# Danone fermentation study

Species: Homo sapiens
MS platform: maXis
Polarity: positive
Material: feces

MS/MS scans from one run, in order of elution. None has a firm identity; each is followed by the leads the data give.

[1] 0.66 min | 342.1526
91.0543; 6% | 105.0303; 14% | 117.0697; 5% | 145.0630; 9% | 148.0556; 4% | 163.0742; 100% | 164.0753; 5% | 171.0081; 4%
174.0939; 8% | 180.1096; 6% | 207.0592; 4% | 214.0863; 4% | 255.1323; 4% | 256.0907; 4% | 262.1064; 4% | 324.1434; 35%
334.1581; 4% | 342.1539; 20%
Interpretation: Tentative composition C16H24NO7+.
Peak assignments: m/z 342.1539 C16H24NO7+ precursor; m/z 324.1434 C16H22NO6+ loss of H2O; m/z 214.0863 C13H12NO2+; m/z 163.0742 C10H11O2+; m/z 117.0697 C9H9+; m/z 91.0543 C7H7+

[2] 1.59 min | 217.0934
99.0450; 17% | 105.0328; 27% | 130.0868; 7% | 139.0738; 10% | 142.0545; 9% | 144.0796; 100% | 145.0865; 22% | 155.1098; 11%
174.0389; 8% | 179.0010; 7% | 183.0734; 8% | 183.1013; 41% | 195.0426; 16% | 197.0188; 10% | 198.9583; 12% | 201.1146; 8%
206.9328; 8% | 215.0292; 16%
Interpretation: Low-mass fragments fit 145.0865 C7H13O3+.

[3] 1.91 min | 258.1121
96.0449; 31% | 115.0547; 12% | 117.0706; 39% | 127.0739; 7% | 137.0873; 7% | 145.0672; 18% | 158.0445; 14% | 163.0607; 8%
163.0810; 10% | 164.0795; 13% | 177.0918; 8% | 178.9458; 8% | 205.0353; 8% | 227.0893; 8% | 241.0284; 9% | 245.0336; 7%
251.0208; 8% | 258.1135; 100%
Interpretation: Likely formula C15H15NO3 ([M+H]+, ion C15H16NO3+).
